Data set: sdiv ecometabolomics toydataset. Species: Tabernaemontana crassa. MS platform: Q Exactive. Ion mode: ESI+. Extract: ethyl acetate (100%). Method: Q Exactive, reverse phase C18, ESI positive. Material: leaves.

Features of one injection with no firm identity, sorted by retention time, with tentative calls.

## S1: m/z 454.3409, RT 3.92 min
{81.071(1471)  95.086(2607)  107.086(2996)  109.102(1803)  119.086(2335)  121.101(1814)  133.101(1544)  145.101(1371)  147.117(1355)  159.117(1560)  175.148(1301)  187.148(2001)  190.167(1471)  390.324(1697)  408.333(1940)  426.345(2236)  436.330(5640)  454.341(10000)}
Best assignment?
Ion formula C30H45O3+; adduct and structure open. Class: Prenol lipids. What was isolated is the M+1 isotope of that ion.

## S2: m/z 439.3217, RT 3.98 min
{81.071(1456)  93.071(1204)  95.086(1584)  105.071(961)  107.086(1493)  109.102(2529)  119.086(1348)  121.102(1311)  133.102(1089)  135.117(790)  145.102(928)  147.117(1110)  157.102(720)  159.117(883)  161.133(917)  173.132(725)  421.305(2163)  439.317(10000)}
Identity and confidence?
By mass alone: 161.133 C12H17+, 159.117 C12H15+, 157.102 C12H13+, 147.117 C11H15+, 145.102 C11H13+, 133.102 C10H13+, 119.086 C9H11+, 109.102 C8H13+, 107.086 C8H11+, 105.071 C8H9+, 95.086 C7H11+, 93.071 C7H9+, 81.071 C6H9+.

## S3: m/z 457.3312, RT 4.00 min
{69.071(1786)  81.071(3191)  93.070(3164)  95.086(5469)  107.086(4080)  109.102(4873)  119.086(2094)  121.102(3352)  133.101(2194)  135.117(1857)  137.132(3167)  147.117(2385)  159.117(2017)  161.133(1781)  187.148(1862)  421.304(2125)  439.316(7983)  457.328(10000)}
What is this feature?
By mass alone: 119.086 C9H11+, 109.102 C8H13+, 107.086 C8H11+, 95.086 C7H11+, 93.070 C7H9+, 81.071 C6H9+, 69.071 C5H9+.

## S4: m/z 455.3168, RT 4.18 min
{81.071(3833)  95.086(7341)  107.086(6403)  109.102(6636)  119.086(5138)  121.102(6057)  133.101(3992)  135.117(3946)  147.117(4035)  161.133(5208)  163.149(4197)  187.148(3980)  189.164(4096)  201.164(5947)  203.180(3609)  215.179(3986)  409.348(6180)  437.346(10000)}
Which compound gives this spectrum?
Ion formula C29H43O4+; adduct and structure open.
Peak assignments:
  81.071 C6H9+
  95.086 C7H11+
  107.086 C8H11+
  109.102 C8H13+
  119.086 C9H11+
  133.101 C10H13+
  135.117 C10H15+
  147.117 C11H15+
  161.133 C12H17+
  163.149 C12H19+
  187.148 C14H19+
  189.164 C14H21+
  201.164 C15H21+
  203.180 C15H23+
  215.179 C16H23+

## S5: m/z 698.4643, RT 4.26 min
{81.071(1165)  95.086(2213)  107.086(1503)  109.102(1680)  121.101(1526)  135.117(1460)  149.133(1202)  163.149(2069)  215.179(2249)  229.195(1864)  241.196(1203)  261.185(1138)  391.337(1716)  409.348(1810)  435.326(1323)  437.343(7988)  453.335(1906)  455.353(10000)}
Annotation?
By mass alone: 149.133 C11H17+, 135.117 C10H15+, 109.102 C8H13+, 107.086 C8H11+, 95.086 C7H11+, 81.071 C6H9+. Tentative formulas, best first: C41H64NO8+ 0.09.

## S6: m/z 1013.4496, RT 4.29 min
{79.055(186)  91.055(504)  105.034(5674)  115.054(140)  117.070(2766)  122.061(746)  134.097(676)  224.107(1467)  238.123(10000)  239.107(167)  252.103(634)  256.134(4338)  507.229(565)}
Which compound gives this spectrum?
[2M+H]+ of C32H30N2O4; best candidate, uncertain: Asperphenamate, O=C(NC(COC(=O)C(Cc1ccccc1)NC(=O)c1ccccc1)Cc1ccccc1)c1ccccc1. Class: Carboxylic acids and derivatives. Another ion of the same compound would help confirm this.
Peak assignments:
  91.055 C7H7+
  105.034 C7H5O+
  117.070 C9H9+
  122.061 C7H8NO+
  134.097 C9H12N+
  224.107 C15H14NO+
  238.123 C16H16NO+
  252.103 C16H14NO2+
  256.134 C16H18NO2+

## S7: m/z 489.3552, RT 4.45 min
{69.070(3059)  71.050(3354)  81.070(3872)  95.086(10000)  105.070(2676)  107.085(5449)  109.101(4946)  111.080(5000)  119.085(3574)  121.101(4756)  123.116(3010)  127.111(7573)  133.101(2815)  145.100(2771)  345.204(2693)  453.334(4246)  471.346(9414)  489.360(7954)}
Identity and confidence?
Tentative composition C30H49O5+.
Peak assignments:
  69.070 C5H9+
  71.050 C4H7O+
  81.070 C6H9+
  95.086 C7H11+
  105.070 C8H9+
  107.085 C8H11+
  109.101 C8H13+
  111.080 C7H11O+
  119.085 C9H11+
  123.116 C9H15+
  127.111 C8H15O+
  133.101 C10H13+
  145.100 C11H13+
  345.204 C21H29O4+
  453.334 C30H45O3+ (loss of 2 H2O)
  471.346 C30H47O4+ (loss of H2O)
  489.360 C30H49O5+ precursor

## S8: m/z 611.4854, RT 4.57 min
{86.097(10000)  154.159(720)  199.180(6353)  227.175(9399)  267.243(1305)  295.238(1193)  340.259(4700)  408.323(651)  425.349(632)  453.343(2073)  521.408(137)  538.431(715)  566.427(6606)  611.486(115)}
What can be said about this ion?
Losses from the precursor: C2H7N to 566.427. By mass alone: 154.159 C10H20N+, 86.097 C5H12N+.

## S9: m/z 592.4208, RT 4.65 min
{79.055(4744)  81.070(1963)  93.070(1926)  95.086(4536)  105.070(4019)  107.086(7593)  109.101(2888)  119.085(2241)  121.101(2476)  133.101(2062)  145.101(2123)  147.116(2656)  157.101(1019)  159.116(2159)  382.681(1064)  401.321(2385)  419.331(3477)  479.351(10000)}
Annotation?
Ion C34H58NO7+, likely [M+NH4]+ of C34H54O7; structure open.
Peak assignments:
  79.055 C6H7+
  81.070 C6H9+
  93.070 C7H9+
  95.086 C7H11+
  105.070 C8H9+
  107.086 C8H11+
  109.101 C8H13+
  119.085 C9H11+
  133.101 C10H13+
  145.101 C11H13+
  147.116 C11H15+
  157.101 C12H13+
  159.116 C12H15+
  479.351 C32H47O3+

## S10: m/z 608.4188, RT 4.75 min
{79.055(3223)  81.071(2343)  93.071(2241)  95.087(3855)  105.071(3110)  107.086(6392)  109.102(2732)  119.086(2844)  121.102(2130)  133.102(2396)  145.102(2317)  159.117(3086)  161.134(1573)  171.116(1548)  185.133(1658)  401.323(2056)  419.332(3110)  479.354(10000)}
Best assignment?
Tentative composition C34H58NO8+.
Peak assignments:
  79.055 C6H7+
  81.071 C6H9+
  93.071 C7H9+
  95.087 C7H11+
  105.071 C8H9+
  107.086 C8H11+
  109.102 C8H13+
  119.086 C9H11+
  133.102 C10H13+
  145.102 C11H13+
  159.117 C12H15+
  161.134 C12H17+
  171.116 C13H15+
  185.133 C14H17+
  479.354 C32H47O3+

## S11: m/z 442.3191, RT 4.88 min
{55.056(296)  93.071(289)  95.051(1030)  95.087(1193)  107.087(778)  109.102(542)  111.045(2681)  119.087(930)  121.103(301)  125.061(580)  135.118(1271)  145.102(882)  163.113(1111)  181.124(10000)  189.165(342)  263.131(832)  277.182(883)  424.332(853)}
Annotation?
Tentative composition C24H44NO6+.
Peak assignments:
  95.051 C6H7O+
  95.087 C7H11+
  107.087 C8H11+
  109.102 C8H13+
  111.045 C6H7O2+
  119.087 C9H11+
  125.061 C7H9O2+
  135.118 C10H15+
  145.102 C11H13+
  163.113 C11H15O+
  181.124 C11H17O2+

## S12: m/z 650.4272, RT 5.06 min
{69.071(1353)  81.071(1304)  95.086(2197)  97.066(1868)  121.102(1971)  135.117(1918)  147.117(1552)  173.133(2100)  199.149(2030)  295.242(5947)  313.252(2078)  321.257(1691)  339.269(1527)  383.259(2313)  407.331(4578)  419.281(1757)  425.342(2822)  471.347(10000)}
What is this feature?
Tentative composition C36H60NO9+.
Peak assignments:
  69.071 C5H9+
  81.071 C6H9+
  95.086 C7H11+
  97.066 C6H9O+
  135.117 C10H15+
  147.117 C11H15+
  173.133 C13H17+
  199.149 C15H19+
  295.242 C22H31+
  313.252 C22H33O+
  321.257 C24H33+
  339.269 C24H35O+
  383.259 C25H35O3+
  407.331 C29H43O+
  419.281 C25H39O5+
  425.342 C29H45O2+
  471.347 C30H47O4+

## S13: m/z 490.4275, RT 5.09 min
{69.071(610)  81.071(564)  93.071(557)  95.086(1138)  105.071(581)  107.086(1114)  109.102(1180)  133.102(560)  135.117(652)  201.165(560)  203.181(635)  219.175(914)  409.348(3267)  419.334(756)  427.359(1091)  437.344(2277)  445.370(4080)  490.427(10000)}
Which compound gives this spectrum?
Ion C31H56NO3+, likely [M+NH4]+ of C31H52O3; structure open.
Peak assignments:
  69.071 C5H9+
  81.071 C6H9+
  93.071 C7H9+
  95.086 C7H11+
  105.071 C8H9+
  107.086 C8H11+
  109.102 C8H13+
  133.102 C10H13+
  135.117 C10H15+
  201.165 C15H21+
  203.181 C15H23+
  219.175 C15H23O+
  409.348 C29H45O+ (loss of C2H11NO2)
  427.359 C29H47O2+ (loss of C2H9NO)
  445.370 C29H49O3+ (loss of C2H7N)
  490.427 C31H56NO3+ precursor

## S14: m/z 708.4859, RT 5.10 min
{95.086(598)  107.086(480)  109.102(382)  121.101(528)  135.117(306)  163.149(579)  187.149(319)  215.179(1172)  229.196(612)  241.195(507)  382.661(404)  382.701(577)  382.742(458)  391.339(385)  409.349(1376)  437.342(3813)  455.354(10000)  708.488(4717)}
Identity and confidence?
By mass alone: 163.149 C12H19+, 95.086 C7H11+. Tentative formulas, best first: C43H66NO7+ 0.11.

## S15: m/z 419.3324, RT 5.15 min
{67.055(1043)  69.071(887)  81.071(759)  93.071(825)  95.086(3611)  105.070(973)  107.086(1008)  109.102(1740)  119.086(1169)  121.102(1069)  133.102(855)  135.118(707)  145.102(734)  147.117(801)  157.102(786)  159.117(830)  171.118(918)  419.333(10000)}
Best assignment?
Tentative composition C30H43O+.
Peak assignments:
  67.055 C5H7+
  69.071 C5H9+
  81.071 C6H9+
  93.071 C7H9+
  95.086 C7H11+
  105.070 C8H9+
  107.086 C8H11+
  109.102 C8H13+
  119.086 C9H11+
  133.102 C10H13+
  135.118 C10H15+
  145.102 C11H13+
  147.117 C11H15+
  157.102 C12H13+
  159.117 C12H15+
  171.118 C13H15+
  419.333 C30H43O+ precursor

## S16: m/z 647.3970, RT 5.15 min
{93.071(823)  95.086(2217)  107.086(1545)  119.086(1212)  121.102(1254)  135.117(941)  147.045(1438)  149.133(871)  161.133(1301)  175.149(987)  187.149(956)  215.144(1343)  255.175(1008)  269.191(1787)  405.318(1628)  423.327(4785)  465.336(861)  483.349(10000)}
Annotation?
By mass alone: 161.133 C12H17+, 149.133 C11H17+, 119.086 C9H11+, 107.086 C8H11+, 95.086 C7H11+, 93.071 C7H9+. Tentative formulas, best first: C40H55O7+ 0.10.

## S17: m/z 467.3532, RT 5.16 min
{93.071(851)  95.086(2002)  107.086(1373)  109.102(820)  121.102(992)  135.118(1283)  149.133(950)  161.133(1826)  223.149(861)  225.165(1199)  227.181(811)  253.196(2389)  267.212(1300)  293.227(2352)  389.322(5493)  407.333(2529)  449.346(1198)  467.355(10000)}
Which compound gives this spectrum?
Tentative composition C29H48NaO3+. Another ion of the same compound would help confirm this.
Peak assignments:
  93.071 C7H9+
  95.086 C7H11+
  107.086 C8H11+
  109.102 C8H13+
  135.118 C10H15+
  149.133 C11H17+
  161.133 C12H17+
  223.149 C17H19+
  225.165 C17H21+
  227.181 C17H23+
  253.196 C19H25+
  467.355 C29H48NaO3+ precursor

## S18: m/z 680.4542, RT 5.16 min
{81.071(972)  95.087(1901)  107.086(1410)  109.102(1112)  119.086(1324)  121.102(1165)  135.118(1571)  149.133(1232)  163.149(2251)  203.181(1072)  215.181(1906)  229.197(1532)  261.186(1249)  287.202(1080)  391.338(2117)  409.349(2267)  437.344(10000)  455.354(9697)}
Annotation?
By mass alone: 163.149 C12H19+, 149.133 C11H17+, 135.118 C10H15+, 119.086 C9H11+, 109.102 C8H13+, 107.086 C8H11+, 95.087 C7H11+, 81.071 C6H9+. Tentative formulas, best first: C41H62NO7+ 0.09.

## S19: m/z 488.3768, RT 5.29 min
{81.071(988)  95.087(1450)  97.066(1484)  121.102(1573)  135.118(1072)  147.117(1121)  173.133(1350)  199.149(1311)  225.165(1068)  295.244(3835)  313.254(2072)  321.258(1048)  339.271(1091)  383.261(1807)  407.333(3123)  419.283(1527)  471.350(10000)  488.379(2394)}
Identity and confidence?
Ion C30H50NO4+, likely [M+NH4]+ of C30H46O4; structure open.
Peak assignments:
  81.071 C6H9+
  95.087 C7H11+
  97.066 C6H9O+
  135.118 C10H15+
  147.117 C11H15+
  173.133 C13H17+
  199.149 C15H19+
  225.165 C17H21+
  295.244 C22H31+
  313.254 C22H33O+
  339.271 C24H35O+
  407.333 C29H43O+ (loss of CH7NO3)
  471.350 C30H47O4+ (loss of NH3)
  488.379 C30H50NO4+ precursor

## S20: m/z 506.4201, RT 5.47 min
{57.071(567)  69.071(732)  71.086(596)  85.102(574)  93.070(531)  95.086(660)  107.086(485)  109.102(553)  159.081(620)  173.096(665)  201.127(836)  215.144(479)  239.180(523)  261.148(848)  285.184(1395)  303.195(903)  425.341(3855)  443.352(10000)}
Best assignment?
Tentative composition C31H56NO4+. Another ion of the same compound would help confirm this.
Peak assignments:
  57.071 C4H9+
  69.071 C5H9+
  71.086 C5H11+
  85.102 C6H13+
  93.070 C7H9+
  95.086 C7H11+
  107.086 C8H11+
  109.102 C8H13+
  159.081 C11H11O+
  173.096 C12H13O+
  201.127 C14H17O+
  215.144 C15H19O+
  239.180 C18H23+
  261.148 C16H21O3+
  425.341 C29H45O2+ (loss of C2H11NO2)
  443.352 C29H47O3+ (loss of C2H9NO)

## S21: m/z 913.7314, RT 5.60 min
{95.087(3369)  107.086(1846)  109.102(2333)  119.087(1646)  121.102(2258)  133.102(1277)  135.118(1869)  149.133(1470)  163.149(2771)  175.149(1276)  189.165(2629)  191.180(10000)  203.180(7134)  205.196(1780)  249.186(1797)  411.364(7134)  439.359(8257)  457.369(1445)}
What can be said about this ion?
Ion formula C60H97O6+; adduct and structure open. A better scan would help confirm this.
Peak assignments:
  95.087 C7H11+
  107.086 C8H11+
  109.102 C8H13+
  119.087 C9H11+
  133.102 C10H13+
  135.118 C10H15+
  149.133 C11H17+
  163.149 C12H19+
  175.149 C13H19+
  189.165 C14H21+
  191.180 C14H23+
  203.180 C15H23+
  205.196 C15H25+
  249.186 C16H25O2+
  411.364 C29H47O+
  439.359 C30H47O2+
  457.369 C30H49O3+

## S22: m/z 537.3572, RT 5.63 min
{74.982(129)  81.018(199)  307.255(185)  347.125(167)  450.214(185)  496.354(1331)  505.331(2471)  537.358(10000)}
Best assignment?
Losses from the precursor: CH4O to 505.331. Tentative formulas, best first: C34H49O5+ 0.27.

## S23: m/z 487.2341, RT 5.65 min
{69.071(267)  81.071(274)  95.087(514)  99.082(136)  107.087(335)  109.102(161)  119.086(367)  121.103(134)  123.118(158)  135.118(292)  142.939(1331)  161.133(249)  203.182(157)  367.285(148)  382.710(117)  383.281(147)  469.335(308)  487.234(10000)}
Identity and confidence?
By mass alone: 161.133 C12H17+, 135.118 C10H15+, 123.118 C9H15+, 119.086 C9H11+, 109.102 C8H13+, 107.087 C8H11+, 95.087 C7H11+, 81.071 C6H9+, 69.071 C5H9+.

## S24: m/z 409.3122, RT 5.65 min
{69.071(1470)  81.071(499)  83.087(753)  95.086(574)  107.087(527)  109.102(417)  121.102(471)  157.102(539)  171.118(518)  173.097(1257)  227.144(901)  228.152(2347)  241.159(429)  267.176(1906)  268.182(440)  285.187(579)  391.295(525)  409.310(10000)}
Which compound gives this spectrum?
Tentative composition C28H41O2+. A better scan would help confirm this.
Peak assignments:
  69.071 C5H9+
  81.071 C6H9+
  83.087 C6H11+
  95.086 C7H11+
  107.087 C8H11+
  109.102 C8H13+
  157.102 C12H13+
  171.118 C13H15+
  173.097 C12H13O+
  227.144 C16H19O+
  241.159 C17H21O+
  267.176 C19H23O+
  285.187 C19H25O2+
  409.310 C28H41O2+ precursor

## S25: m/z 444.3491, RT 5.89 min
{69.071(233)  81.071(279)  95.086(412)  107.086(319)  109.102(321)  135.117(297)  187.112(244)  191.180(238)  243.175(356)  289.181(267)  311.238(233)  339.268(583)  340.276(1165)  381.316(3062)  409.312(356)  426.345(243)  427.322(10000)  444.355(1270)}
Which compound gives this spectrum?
Tentative composition C28H46NO3+. Another ion of the same compound would help confirm this.
Peak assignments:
  95.086 C7H11+
  339.268 C24H35O+
  381.316 C27H41O+ (loss of CH5NO2)
  427.322 C28H43O3+ (loss of NH3)
